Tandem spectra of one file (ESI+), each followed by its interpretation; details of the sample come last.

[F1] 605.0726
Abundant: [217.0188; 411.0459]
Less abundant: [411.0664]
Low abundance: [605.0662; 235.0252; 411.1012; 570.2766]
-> Tentative formulas, best first: C19H26O20P+ 0.14. Elutes at 218 s.

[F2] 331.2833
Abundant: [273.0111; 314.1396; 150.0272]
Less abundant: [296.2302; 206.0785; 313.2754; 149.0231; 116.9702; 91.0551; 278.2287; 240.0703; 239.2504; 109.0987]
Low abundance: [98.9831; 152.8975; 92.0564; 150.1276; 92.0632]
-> Ion formula C19H39O4+; adduct and structure open. This scan alone may not settle the call. Much of the strong signal is not assigned to this ion. Elutes at 186 s.

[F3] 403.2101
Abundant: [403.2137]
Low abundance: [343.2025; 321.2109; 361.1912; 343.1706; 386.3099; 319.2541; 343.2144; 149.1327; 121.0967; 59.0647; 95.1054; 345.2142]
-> Small ions: 149.1327 C11H17+, 121.0967 C4H13N2O2+. Elutes at 156 s.

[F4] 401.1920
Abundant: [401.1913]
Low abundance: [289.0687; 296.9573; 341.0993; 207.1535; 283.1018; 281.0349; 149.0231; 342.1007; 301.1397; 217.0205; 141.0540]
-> Best ion formula, uncertain: C21H30NaO6+. Elutes at 202 s.

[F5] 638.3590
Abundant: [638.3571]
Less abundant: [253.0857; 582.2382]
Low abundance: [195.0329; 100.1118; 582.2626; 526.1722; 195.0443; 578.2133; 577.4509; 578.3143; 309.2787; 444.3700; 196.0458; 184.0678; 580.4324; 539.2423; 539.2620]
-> Small ions: 100.1118 C6H14N+. Elutes at 183 s.

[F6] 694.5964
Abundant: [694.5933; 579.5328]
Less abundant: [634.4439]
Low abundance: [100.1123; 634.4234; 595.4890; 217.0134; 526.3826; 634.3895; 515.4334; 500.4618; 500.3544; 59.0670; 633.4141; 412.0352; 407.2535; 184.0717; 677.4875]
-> Small ions: 100.1123 C6H14N+. Tentative formulas, best first: C42H80NO6+ 0.23. Elutes at 147 s.

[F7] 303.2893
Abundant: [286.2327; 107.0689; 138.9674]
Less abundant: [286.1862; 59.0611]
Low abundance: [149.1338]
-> Small ions: 59.0611 C2H7N2+. Elutes at 176 s.

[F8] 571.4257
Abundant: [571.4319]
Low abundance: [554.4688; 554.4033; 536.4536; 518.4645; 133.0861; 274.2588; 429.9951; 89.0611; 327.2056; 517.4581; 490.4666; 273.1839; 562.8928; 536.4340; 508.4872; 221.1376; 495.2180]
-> Losses from the precursor: NH3 to 554.4033. Small ions: 89.0611 C4H9O2+. Elutes at 223 s.

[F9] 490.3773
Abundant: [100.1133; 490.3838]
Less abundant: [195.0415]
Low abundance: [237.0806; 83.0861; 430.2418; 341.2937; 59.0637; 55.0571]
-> Small ions: 100.1133 C6H14N+, 83.0861 C6H11+. Elutes at 234 s.

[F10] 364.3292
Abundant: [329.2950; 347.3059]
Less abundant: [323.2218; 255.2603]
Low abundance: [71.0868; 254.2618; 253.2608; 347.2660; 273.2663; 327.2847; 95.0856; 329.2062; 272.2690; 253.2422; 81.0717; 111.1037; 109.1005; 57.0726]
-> Losses from the precursor: NH3 to 347.3059, H2O + NH3 to 329.2950. Tentative formulas, best first: C22H42N3O+ 0.83. If right, neutral C22H41N3O, [M+H]+. Under C22H42N3O+: main product ions: 347.3059 C22H39N2O+, 329.2950 C22H37N2+, 95.0856 C7H11+, 71.0868 C5H11+. Elutes at 199 s.

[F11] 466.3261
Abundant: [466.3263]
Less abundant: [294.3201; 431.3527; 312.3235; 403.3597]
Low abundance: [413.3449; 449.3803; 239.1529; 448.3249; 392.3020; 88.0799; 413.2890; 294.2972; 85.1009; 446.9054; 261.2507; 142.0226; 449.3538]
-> Ion formula C23H49NO6P+; adduct and structure open. This scan alone may not settle the call. Elutes at 182 s.

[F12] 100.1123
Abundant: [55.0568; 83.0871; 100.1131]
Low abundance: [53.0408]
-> Ion formula C6H14N+; adduct and structure open. Elutes at 145 s.

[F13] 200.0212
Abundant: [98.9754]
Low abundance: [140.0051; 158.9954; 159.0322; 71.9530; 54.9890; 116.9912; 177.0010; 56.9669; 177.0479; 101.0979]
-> Likely calcium adduct ion: CaC6H10NO4+. Elutes at 245 s.

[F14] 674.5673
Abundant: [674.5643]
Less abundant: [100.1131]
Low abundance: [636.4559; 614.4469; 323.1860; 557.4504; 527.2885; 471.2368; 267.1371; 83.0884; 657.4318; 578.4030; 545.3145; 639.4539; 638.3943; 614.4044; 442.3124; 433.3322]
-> Small ions: 100.1131 C6H14N+. Elutes at 177 s.

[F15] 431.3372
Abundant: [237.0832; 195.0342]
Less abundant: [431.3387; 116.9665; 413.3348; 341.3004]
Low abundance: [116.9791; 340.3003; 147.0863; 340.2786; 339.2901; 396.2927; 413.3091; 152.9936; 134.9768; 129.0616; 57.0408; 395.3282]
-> Best ion formula, uncertain: C24H47O6+. Much of the strong signal is not assigned to this ion. Elutes at 222 s.

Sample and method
Source: Homo sapiens
Run details: method: positive mode QTOF; clinical group: healthy control; material: fasted plasma
Project: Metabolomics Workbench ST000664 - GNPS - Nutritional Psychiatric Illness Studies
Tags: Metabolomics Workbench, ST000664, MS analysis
